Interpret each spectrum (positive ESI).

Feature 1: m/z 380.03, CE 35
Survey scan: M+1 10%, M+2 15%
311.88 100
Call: Reads as inorganic or metal-containing ion. A better scan would help confirm this. Confidence 0.78. Eluted at 9.7 min.

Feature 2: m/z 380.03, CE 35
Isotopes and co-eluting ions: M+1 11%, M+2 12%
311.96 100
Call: Reads as inorganic or metal-containing ion. A better scan would help confirm this. Confidence 0.78. Eluted at 9.7 min.

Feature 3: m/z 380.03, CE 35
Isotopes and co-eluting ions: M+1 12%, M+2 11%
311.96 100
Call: Reads as inorganic or metal-containing ion. A better scan would help confirm this. Confidence 0.78. Eluted at 9.8 min.

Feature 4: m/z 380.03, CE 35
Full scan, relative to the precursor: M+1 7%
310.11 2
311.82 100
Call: Reads as inorganic or metal-containing ion. A better scan would help confirm this. Confidence 0.78. Eluted at 9.8 min.

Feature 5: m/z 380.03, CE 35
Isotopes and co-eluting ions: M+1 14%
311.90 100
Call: Reads as inorganic or metal-containing ion. A better scan would help confirm this. Confidence 0.78. Eluted at 9.8 min.

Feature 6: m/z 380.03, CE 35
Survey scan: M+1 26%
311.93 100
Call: Reads as inorganic or metal-containing ion. A better scan would help confirm this. Confidence 0.78. Eluted at 9.9 min.

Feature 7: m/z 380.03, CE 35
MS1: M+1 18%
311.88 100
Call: Reads as inorganic or metal-containing ion. A better scan would help confirm this. Confidence 0.78. Eluted at 9.9 min.

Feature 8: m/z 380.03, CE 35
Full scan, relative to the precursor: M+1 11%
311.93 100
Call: Reads as inorganic or metal-containing ion. A better scan would help confirm this. Confidence 0.78. Eluted at 9.9 min.

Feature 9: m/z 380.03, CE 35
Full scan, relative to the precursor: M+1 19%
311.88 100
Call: Reads as inorganic or metal-containing ion. A better scan would help confirm this. Confidence 0.78. Eluted at 10.0 min.

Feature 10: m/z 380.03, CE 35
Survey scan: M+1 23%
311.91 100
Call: Reads as inorganic or metal-containing ion. A better scan would help confirm this. Confidence 0.78. Eluted at 10.0 min.

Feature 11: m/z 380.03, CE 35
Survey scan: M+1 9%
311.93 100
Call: Reads as inorganic or metal-containing ion. A better scan would help confirm this. Confidence 0.78. Eluted at 10.1 min.

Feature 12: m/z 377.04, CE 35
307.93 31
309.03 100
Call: Reads as inorganic or metal-containing ion. A better scan would help confirm this. Confidence 0.78. Eluted at 10.1 min.

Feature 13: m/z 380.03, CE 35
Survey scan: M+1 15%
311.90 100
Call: Reads as inorganic or metal-containing ion. A better scan would help confirm this. Confidence 0.78. Eluted at 10.1 min.

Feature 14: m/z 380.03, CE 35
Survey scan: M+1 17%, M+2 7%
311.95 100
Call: Reads as inorganic or metal-containing ion. A better scan would help confirm this. Confidence 0.78. Eluted at 10.1 min.

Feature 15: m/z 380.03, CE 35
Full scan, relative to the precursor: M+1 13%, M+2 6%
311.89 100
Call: Reads as inorganic or metal-containing ion. A better scan would help confirm this. Confidence 0.78. Eluted at 10.2 min.

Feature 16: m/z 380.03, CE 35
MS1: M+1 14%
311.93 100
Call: Reads as inorganic or metal-containing ion. A better scan would help confirm this. Confidence 0.78. Eluted at 10.3 min.

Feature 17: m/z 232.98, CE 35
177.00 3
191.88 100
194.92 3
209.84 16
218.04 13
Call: Reads as inorganic or metal-containing ion. A better scan would help confirm this. Confidence 0.78. Eluted at 10.3 min.

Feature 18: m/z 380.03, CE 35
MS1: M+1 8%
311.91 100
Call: Reads as inorganic or metal-containing ion. A better scan would help confirm this. Confidence 0.78. Eluted at 10.3 min.

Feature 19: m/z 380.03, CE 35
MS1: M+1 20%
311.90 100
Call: Reads as inorganic or metal-containing ion. A better scan would help confirm this. Confidence 0.78. Eluted at 10.4 min.

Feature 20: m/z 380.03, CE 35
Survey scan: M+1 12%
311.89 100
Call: Reads as inorganic or metal-containing ion. A better scan would help confirm this. Confidence 0.78. Eluted at 10.4 min.

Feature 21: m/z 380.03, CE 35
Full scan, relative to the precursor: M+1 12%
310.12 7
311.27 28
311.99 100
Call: Reads as inorganic or metal-containing ion. A better scan would help confirm this. Confidence 0.78. Eluted at 10.6 min.

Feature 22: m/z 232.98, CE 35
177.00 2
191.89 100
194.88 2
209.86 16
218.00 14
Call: Reads as inorganic or metal-containing ion. Confidence 0.80. Eluted at 10.7 min.

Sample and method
Instrument: LTQ-FT (Thermo Fisher Scientific)
Run details: blank injection
Study: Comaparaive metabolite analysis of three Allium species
